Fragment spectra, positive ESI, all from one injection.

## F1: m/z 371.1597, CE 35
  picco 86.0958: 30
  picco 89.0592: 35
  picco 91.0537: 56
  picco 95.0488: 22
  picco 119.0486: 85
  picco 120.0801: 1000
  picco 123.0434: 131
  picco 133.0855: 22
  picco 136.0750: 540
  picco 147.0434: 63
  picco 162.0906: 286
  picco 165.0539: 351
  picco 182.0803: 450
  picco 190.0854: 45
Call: Tentatively CC(=O)NC(Cc1ccccc1)C(=O)NC(Cc1ccc(O)cc1)C(=O)O or a related isomer (C20H22N2O5, [M+H]+). Likely class: Carboxylic acids and derivatives. Estimated probability 0.68. RT = 2.6 min.
Fragment ions: m/z 91.0537 C7H7+; m/z 119.0486 C8H7O+; m/z 120.0801 C8H10N+; m/z 123.0434 C7H7O2+; m/z 136.0750 C8H10NO+; m/z 147.0434 C9H7O2+; m/z 162.0906 C10H12NO+; m/z 165.0539 C9H9O3+; m/z 182.0803 C9H12NO3+; m/z 190.0854 C11H12NO2+
Structure candidates for C20H22N2O5 [M+H]+, most likely first: CC(=O)NC(Cc1ccccc1)C(=O)NC(Cc1ccc(O)cc1)C(=O)O: 68%; other: 32%

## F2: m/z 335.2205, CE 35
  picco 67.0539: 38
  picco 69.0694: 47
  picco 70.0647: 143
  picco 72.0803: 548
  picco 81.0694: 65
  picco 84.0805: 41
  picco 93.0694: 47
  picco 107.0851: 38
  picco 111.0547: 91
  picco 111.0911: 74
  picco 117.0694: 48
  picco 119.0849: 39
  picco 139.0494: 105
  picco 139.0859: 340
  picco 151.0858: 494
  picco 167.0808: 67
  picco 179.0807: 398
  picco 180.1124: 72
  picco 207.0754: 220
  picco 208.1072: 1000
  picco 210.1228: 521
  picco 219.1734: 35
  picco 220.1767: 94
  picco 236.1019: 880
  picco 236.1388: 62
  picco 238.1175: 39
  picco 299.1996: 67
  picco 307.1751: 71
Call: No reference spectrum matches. Formula: undetermined. The spectrum may be mixed. RT = 2.6 min

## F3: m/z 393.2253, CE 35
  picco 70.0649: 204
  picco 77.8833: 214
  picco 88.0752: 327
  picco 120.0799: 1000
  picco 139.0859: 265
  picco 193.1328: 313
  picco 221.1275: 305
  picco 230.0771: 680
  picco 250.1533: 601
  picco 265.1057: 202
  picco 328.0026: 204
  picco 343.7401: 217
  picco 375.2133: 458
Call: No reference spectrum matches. Formula: undetermined. Losses from the precursor: H2O to 375.2133. The spectrum may be mixed. RT = 2.6 min

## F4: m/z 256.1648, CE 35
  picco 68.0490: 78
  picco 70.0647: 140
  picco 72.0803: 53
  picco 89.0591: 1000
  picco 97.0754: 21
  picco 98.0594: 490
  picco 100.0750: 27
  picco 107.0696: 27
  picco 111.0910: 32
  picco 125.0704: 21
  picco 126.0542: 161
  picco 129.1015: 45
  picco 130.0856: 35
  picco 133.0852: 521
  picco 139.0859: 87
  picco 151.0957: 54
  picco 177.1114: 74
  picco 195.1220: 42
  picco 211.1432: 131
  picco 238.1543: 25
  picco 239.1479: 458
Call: Tentative composition C12H22N3O3+. Likely class: Carboxylic acids and derivatives. Estimated probability 0.74. The spectrum may be mixed. RT = 2.6 min.
Fragment ions: m/z 68.0490 C4H6N+; m/z 70.0647 C4H8N+; m/z 72.0803 C4H10N+; m/z 98.0594 C5H8NO+; m/z 126.0542 C6H8NO2+; m/z 129.1015 C6H13N2O+; m/z 139.0859 C7H11N2O+; m/z 211.1432 C11H19N2O2+ (CH3NO lost)

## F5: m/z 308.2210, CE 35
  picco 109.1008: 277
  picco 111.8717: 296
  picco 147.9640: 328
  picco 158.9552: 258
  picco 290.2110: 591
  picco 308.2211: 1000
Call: The ion is C18H30NO3+. RT = 2.6 min

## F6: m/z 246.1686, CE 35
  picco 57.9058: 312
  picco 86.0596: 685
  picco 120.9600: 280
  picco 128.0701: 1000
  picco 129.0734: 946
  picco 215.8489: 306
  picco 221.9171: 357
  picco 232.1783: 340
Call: The ion is C12H24NO4+. A better scan would help confirm this. Some main peaks are unassigned, so the spectrum may be mixed. RT = 2.6 min

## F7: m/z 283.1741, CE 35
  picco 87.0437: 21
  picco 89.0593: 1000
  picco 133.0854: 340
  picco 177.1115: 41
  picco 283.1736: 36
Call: [M+H]+ of C12H26O7, probably Hexaethylene glycol, OCCOCCOCCOCCOCCOCCO. Likely class: Organooxygen compounds. Estimated probability 0.83. RT = 2.6 min.
Fragment ions: m/z 89.0593 C4H9O2+; m/z 133.0854 C6H13O3+; m/z 177.1115 C8H17O4+; m/z 283.1736 C12H27O7+ precursor
Structure candidates for C12H26O7 [M+H]+, most likely first: Hexaethylene glycol, OCCOCCOCCOCCOCCOCCO: 83%; other: 17%

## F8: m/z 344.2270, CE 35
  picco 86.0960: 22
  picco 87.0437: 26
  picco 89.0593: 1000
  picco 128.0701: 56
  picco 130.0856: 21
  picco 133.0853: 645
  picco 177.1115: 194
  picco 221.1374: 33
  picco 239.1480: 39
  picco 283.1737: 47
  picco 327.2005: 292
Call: [M+NH4]+ of C14H30O8, probably heptaethylene glycol, OCCOCCOCCOCCOCCOCCOCCO. Likely class: Organooxygen compounds. Estimated probability 0.72. RT = 2.6 min.
Fragment ions: m/z 89.0593 C4H9O2+; m/z 133.0853 C6H13O3+; m/z 177.1115 C8H17O4+; m/z 283.1737 C12H27O7+ (C2H7NO lost); m/z 327.2005 C14H31O8+ (NH3 lost)
Structure candidates for C14H30O8 [M+NH4]+, most likely first: heptaethylene glycol, OCCOCCOCCOCCOCCOCCOCCO: 72%; other: 28%

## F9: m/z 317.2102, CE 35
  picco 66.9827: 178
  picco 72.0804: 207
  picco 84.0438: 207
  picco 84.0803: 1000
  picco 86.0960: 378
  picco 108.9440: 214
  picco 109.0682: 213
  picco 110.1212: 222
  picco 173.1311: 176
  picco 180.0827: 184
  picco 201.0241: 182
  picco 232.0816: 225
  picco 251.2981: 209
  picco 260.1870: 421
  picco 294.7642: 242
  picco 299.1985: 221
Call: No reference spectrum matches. Formula: undetermined. The spectrum may be mixed. RT = 2.6 min

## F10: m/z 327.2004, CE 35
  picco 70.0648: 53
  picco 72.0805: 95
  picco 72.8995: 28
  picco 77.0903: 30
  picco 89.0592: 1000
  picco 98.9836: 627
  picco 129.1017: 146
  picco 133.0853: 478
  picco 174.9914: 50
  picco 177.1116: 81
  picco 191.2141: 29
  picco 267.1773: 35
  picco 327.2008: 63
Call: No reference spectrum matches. Formula: undetermined. RT = 2.7 min

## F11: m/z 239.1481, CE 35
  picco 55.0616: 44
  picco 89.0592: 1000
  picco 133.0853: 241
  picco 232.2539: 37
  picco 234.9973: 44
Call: Tentatively pentaethylene glycol, OCCOCCOCCOCCOCCO (C10H22O6, [M+H]+). Likely class: Organooxygen compounds. Estimated probability 0.68. RT = 2.7 min.
Fragment ions: m/z 89.0592 C4H9O2+; m/z 133.0853 C6H13O3+
Structure candidates for C10H22O6 [M+H]+, most likely first: pentaethylene glycol, OCCOCCOCCOCCOCCO: 68%; other: 32%

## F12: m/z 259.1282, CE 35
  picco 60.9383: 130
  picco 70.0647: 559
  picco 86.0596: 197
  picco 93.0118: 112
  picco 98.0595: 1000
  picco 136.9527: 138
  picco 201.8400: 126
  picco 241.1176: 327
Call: C11H19N2O5+; most likely C11H18N2O5 as [M+H]+. No structure assigned. Likely class: Carboxylic acids and derivatives. Estimated probability 0.84. RT = 2.7 min.
Fragment ions: m/z 70.0647 C4H8N+; m/z 86.0596 C4H8NO+; m/z 98.0595 C5H8NO+; m/z 241.1176 C11H17N2O4+ (H2O lost)

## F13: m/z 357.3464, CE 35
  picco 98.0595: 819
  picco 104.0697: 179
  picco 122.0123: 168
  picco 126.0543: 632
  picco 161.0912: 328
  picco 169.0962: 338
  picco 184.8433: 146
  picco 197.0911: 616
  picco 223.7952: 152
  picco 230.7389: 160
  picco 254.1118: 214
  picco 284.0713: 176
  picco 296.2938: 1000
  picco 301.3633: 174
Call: Tentative composition C21H45N2O2+. A better scan would help confirm this. The spectrum may be mixed. RT = 2.7 min

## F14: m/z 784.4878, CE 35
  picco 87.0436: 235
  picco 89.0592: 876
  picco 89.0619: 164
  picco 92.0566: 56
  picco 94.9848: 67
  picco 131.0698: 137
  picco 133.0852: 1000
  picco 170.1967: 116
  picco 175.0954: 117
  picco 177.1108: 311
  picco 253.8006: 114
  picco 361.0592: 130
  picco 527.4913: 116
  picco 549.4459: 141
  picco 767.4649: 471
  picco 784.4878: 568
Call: [M+NH4]+ of C34H70O18, probably HO-PEG17-OH, OCCOCCOCCOCCOCCOCCOCCOCCOCCOCCOCCOCCOCCOCCOCCOCCOCCO. Likely class: Organooxygen compounds. Estimated probability 0.83. RT = 2.7 min.
Fragment ions: m/z 87.0436 C4H7O2+; m/z 89.0592 C4H9O2+; m/z 131.0698 C6H11O3+; m/z 133.0852 C6H13O3+; m/z 175.0954 C8H15O4+; m/z 177.1108 C8H17O4+; m/z 361.0592 C10H17O14+; m/z 784.4878 C34H74NO18+ precursor
Structure candidates for C34H70O18 [M+NH4]+, most likely first: HO-PEG17-OH, OCCOCCOCCOCCOCCOCCOCCOCCOCCOCCOCCOCCOCCOCCOCCOCCOCCO: 83%; other: 17%

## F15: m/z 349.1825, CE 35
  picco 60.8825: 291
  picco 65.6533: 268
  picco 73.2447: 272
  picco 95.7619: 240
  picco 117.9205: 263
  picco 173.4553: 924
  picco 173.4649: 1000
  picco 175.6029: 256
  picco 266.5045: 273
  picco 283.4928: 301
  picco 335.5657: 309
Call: The ion is C14H30NaO8+. Another ion of the same compound would help confirm this. Some main peaks are unassigned, so the spectrum may be mixed. RT = 2.7 min

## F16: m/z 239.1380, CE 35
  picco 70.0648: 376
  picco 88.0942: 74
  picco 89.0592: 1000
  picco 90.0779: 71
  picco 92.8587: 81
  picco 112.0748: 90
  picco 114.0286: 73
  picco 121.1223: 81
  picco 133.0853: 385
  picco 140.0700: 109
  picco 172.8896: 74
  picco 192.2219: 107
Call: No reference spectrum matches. Formula: undetermined. The spectrum may be mixed. RT = 2.7 min

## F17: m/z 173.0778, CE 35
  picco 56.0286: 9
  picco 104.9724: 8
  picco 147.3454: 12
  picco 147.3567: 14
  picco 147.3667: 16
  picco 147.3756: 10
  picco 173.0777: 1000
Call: The ion is C6H14NaO4+. Another ion of the same compound would help confirm this. RT = 2.7 min

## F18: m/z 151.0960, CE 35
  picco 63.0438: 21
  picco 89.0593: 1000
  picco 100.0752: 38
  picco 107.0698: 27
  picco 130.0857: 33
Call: [M+H]+ of C6H14O4, probably Triethylene glycol, OCCOCCOCCO. Likely class: Organooxygen compounds. Estimated probability 0.81. RT = 2.7 min.
Fragment ions: m/z 89.0593 C4H9O2+ (C2H6O2 lost)
Structure candidates for C6H14O4 [M+H]+, most likely first: Triethylene glycol, OCCOCCOCCO: 81%; other: 19%

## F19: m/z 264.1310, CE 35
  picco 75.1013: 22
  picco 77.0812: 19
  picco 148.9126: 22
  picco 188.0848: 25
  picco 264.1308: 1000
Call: The ion is C11H19N3NaO3+. Another ion of the same compound would help confirm this. RT = 2.7 min

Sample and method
Organism: Homo sapiens
Acquired on: Obitrap ID-X Tribrid
Time: 2-10 days (fresh, pre-placement)
Clinical group: deceased body donor
Method: HILIC, positive ESI, metabolomics
Decomposition stage: Fresh
Material: tibial bone
Project: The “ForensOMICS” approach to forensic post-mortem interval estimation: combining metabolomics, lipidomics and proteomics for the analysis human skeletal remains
